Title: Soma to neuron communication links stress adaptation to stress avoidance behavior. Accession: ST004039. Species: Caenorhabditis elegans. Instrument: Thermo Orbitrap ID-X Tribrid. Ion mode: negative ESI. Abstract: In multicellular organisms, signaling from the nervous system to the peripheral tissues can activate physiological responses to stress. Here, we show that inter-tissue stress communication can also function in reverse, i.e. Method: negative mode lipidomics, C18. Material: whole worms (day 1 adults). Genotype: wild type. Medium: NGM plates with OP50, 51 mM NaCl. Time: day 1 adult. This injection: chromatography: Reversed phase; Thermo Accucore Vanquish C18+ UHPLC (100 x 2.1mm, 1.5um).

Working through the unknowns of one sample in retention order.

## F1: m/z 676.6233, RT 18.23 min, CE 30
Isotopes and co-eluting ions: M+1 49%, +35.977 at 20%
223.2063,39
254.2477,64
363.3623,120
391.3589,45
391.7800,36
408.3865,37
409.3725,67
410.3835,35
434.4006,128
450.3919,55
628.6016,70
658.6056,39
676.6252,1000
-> Likely formula C43H83NO4 ([M-H]-, ion C43H82NO4-).

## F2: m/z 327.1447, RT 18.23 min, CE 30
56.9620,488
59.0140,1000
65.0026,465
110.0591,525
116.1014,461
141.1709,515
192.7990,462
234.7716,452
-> Ion formula probably C16H23O7-. A better scan would help confirm this. The spectrum may be mixed.

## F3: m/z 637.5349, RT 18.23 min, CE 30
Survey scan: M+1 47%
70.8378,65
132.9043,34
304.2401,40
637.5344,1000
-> Ion formula probably C46H69O-. A better scan would help confirm this.

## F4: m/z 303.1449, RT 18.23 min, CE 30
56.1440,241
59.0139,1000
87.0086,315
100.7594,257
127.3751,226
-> Composition C14H23O7-; not identified further. A better scan would help confirm this. The spectrum may be mixed.
Fragment ions: m/z 87.0086 C3H3O3-; m/z 59.0139 C2H3O2-

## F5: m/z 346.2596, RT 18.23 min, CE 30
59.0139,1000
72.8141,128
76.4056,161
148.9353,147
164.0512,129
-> Composition C18H36NO5-; not identified further.
Fragment ions: m/z 59.0139 C2H3O2-

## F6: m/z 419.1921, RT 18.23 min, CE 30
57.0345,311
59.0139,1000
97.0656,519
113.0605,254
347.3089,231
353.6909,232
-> Composition C19H31O10-; not identified further. A better scan would help confirm this. The spectrum may be mixed.
Fragment ions: m/z 113.0605 C6H9O2-; m/z 97.0656 C6H9O-; m/z 59.0139 C2H3O2-; m/z 57.0345 C3H5O-

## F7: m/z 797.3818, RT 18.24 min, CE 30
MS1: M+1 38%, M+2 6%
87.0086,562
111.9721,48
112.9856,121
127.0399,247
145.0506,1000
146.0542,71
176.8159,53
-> No confident match or formula.

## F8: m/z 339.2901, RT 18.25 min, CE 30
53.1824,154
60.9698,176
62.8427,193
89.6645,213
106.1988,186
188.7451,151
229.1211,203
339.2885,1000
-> Ion formula probably C21H39O3-. A better scan would help confirm this. Some main peaks are unassigned, so the spectrum may be mixed. The spectrum may be mixed.

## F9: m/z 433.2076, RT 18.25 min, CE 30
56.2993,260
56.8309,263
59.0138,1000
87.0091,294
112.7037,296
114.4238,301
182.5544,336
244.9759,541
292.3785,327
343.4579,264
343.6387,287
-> Ion formula probably C20H33O10-. A better scan would help confirm this. Some main peaks are unassigned, so the spectrum may be mixed. The spectrum may be mixed.

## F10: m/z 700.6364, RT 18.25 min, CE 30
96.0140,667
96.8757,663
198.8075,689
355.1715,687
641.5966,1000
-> Ion formula probably C42H84NO6-. The selected precursor is its M+2 isotope peak.

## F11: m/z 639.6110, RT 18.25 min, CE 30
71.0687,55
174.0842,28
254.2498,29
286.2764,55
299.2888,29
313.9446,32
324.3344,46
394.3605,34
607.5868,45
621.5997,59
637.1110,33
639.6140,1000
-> Composition C40H80NO4-; not identified further. The selected precursor is its M+1 isotope peak.

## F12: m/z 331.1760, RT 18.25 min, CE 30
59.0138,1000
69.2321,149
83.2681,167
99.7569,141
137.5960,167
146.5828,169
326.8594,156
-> Composition C16H27O7-; not identified further. A better scan would help confirm this. The spectrum may be mixed.
Fragment ions: m/z 59.0138 C2H3O2-

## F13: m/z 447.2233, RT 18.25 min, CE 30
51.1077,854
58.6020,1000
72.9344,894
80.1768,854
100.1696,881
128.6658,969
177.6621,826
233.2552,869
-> Ion formula probably C21H35O10-. A better scan would help confirm this. Some main peaks are unassigned, so the spectrum may be mixed. The spectrum may be mixed.

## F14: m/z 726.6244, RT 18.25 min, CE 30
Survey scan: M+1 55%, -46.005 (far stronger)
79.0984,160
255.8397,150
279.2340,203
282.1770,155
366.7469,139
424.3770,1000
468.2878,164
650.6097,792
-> Ion formula probably C43H84NO7-.

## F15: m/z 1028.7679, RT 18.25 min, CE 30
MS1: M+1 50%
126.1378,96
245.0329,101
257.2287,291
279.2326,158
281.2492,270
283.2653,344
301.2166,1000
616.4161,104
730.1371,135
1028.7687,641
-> Likely formula C61H108NO9P ([M-H]-, ion C61H107NO9P-).
Fragment ions: m/z 1028.7687 C61H107NO9P- precursor; m/z 301.2166 C20H29O2-; m/z 281.2492 C18H33O2-; m/z 279.2326 C18H31O2-; m/z 245.0329 C12H7NO5-•
Candidates for C61H108NO9P [M-H]-, with the chance of each: CCC=CCC=CCC=CCC=CCC=CCCCC(=O)OC(COC(=O)CCCCCCCCCCCCCCCCC)COP(=O)(O)OCCNC(=O)CCCCCCCCCC=CCCCCCC (0.11); CCC=CCC=CCC=CCC=CCC=CCCCC(=O)OCC(COP(=O)(O)OCCNC(=O)CCCCCCCC=CCCCCCCCC)OC(=O)CCCCCCCCCCCCCCCCC (0.10); other (0.79)

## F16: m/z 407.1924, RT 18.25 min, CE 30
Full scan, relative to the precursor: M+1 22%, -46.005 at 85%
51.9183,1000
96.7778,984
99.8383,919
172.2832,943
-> Ion formula probably C18H31O10-. A better scan would help confirm this. Some main peaks are unassigned, so the spectrum may be mixed.

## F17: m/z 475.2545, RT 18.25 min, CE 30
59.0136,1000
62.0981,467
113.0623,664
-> Ion formula probably C23H39O10-. The spectrum may be mixed.

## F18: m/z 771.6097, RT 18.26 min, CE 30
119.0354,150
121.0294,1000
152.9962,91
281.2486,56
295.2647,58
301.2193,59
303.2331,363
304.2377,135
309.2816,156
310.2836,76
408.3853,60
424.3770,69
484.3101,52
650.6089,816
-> A weak lead: PC O-36:2, C44H86NO7P, [M-H]-. The selected precursor is its M+1 isotope peak. The spectrum may be mixed.

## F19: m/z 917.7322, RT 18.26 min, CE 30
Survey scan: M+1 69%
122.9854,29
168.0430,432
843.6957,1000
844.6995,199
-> A weak lead: SM 44:1;O3, C49H99N2O7P, [M+CH3COO]-.
Fragment ions: m/z 843.6957 C48H96N2O7P- (loss of C3H6O2); m/z 168.0430 C4H11NO4P-

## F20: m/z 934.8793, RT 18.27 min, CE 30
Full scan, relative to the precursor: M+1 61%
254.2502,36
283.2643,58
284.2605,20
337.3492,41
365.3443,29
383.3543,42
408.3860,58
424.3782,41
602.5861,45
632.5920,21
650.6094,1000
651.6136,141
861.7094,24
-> Ion formula probably C59H116NO6-.
Fragment ions: m/z 650.6094 C41H80NO4-; m/z 424.3782 C26H50NO3-; m/z 283.2643 C18H35O2-

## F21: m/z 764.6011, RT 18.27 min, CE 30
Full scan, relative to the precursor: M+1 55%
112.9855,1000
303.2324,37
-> A weak lead: Cer 41:1;O3, C41H81NO4, [M+CF3COO]-. This ion alone may not settle the call.
Fragment ions: m/z 112.9855 C2F3O2-

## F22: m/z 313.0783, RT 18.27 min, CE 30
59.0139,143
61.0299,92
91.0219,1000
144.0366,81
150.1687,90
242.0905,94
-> Candidate ion formulas, none certain: C11H21O6S2- 0.27; C14H18ClN2O2S- 0.23. The spectrum may be mixed.

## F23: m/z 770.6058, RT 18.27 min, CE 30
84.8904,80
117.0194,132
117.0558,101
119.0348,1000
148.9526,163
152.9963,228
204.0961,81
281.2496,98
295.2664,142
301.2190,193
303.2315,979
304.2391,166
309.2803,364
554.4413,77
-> No annotation. The spectrum may be mixed.

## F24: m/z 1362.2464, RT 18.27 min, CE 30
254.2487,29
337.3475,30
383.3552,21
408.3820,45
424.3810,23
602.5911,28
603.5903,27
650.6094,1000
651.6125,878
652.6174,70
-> Ion formula probably C84H165N2O10-. This ion alone may not settle the call. Some main peaks are unassigned, so the spectrum may be mixed.

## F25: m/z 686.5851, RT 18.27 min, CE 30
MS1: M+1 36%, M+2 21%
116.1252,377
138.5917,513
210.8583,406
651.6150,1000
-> Ion formula probably C41H81ClNO4-. This ion alone may not settle the call. Some main peaks are unassigned, so the spectrum may be mixed.

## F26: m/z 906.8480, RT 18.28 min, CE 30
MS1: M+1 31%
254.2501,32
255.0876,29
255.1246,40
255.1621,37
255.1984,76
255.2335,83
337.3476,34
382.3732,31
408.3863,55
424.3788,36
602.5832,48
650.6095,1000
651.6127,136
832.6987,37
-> Ion formula probably C57H112NO6-.
Fragment ions: m/z 650.6095 C41H80NO4-; m/z 255.2335 C16H31O2-

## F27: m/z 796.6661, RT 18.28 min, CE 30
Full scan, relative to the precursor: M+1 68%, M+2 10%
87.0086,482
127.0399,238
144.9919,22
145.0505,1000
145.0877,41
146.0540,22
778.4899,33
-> No annotation.

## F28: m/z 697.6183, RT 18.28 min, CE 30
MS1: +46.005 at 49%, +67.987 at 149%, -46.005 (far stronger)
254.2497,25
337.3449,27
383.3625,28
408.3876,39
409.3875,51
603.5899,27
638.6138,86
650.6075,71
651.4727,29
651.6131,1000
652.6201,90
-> Composition C42H82NO6-; not identified further. The selected precursor is its M+1 isotope peak.

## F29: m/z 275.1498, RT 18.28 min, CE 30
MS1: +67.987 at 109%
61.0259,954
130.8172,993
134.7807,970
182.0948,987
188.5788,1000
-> Composition C13H23O6-; not identified further. A better scan would help confirm this. Some main peaks are unassigned, so the spectrum may be mixed.
